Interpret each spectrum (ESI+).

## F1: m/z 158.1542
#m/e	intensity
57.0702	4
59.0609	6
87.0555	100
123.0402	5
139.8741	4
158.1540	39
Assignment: The ion is C9H20NO+. A better scan would help confirm this. Much of the strong signal is not assigned to this ion. tR 1321 s.

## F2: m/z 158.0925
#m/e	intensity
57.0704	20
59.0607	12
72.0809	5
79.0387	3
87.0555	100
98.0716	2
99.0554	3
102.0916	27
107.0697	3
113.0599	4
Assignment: Candidate ion formulas, none certain: C6H12N3O2+ (84% of fragment height). If right, neutral C6H11N3O2, [M+H]+. Under C6H12N3O2+: fragment formulas: 102.0916 C5H12NO+, 87.0555 C3H7N2O+, 72.0809 C4H10N+, 59.0607 C2H7N2+, 57.0704 C4H9+. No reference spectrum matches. tR 1323 s.

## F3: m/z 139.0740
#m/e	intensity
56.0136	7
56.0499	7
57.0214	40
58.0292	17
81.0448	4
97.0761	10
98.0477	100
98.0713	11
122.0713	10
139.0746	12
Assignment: Fragments with one fitting formula: 122.0713 C6H8N3+, 98.0713 C4H8N3+, 97.0761 C5H9N2+. Formula: undetermined. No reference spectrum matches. tR 1324 s.

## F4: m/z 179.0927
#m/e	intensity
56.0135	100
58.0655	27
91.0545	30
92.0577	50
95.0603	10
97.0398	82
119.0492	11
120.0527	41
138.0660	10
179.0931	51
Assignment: The ion is C8H11N4O+. A better scan would help confirm this. Confidence 0.91. tR 1334 s.
Peaks:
179.0931 = C8H11N4O+ precursor
138.0660 = C6H8N3O+ loss of C2H3N
97.0398 = C4H5N2O+ loss of C4H6N2
95.0603 = C5H7N2+ loss of C3H4N2O
58.0655 = C3H8N+
56.0135 = C2H2NO+

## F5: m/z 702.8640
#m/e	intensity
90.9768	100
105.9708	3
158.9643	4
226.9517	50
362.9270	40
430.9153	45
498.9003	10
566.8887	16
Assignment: Likely salt cluster ion: C10H10O20Na11+. Confidence 0.89. tR 1343 s.

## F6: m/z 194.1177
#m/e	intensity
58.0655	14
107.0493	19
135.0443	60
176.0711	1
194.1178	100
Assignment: Tentatively (4-carboxyphenyl)methyl-trimethylazanium, C[N+](C)(C)Cc1ccc(C(=O)O)cc1 or a related isomer (C11H16NO2, [M]+). Confidence 0.52. tR 1344 s.
Peaks:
194.1178 = C11H16NO2+ precursor
135.0443 = C8H7O2+ loss of C3H9N
107.0493 = C7H7O+ loss of C4H9NO
58.0655 = C3H8N+
Chance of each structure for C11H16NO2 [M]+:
(4-carboxyphenyl)methyl-trimethylazanium, C[N+](C)(C)Cc1ccc(C(=O)O)cc1: 0.35
(3-carboxyphenyl)methyl-trimethylazanium, C[N+](C)(C)Cc1cccc(C(=O)O)c1: 0.06
none of these: 0.59

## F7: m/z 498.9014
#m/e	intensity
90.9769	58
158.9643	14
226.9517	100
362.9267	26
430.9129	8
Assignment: Likely inorganic or metal-containing ion. Confidence 0.80. tR 1354 s.

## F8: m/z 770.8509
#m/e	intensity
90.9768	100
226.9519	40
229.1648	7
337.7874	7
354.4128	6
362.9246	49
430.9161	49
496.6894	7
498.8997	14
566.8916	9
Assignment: Likely salt cluster ion: C11H7O18F6Na10+. Confidence 0.90. tR 1354 s.

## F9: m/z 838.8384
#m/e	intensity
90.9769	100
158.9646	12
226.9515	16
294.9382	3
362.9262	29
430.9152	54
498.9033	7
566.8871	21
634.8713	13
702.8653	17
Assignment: Likely salt cluster ion: C12H8O20F6Na11+. Confidence 0.72. tR 1355 s.

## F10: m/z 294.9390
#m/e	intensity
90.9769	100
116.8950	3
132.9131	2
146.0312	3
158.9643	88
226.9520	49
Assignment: Likely inorganic or metal-containing ion. Confidence 0.80. tR 1357 s.

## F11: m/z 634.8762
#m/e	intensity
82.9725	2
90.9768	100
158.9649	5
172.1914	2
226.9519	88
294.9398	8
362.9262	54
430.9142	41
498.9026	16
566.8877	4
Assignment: Likely inorganic or metal-containing ion. Confidence 0.80. tR 1357 s.

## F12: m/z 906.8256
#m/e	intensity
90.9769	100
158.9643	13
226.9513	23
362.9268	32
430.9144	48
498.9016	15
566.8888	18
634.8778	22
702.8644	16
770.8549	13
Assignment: Likely salt cluster ion: C13H13O26Na14+. Confidence 0.80. tR 1357 s.

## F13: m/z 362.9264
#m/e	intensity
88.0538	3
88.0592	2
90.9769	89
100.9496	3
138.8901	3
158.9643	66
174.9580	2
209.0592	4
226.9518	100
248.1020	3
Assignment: Likely inorganic or metal-containing ion. Confidence 0.80. tR 1358 s.

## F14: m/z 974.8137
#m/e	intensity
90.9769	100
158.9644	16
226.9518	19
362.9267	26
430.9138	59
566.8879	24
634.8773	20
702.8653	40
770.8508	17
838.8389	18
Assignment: Likely salt cluster ion: C14H14O28Na15+. Confidence 0.87. tR 1360 s.

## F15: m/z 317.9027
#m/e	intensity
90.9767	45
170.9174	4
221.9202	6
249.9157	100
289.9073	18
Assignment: Likely inorganic or metal-containing ion. Confidence 0.80. tR 1362 s.

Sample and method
Sample origin: Camellia sinensis
Acquired on: Thermo Q-Exactive Focus
Study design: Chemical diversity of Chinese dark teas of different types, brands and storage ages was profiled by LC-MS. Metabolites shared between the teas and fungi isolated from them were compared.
Time: 3 years storage
Treatment: Pu-erh tea
Material: dark tea leaves
Factory: Yunnan Menghai Tea Factory
Data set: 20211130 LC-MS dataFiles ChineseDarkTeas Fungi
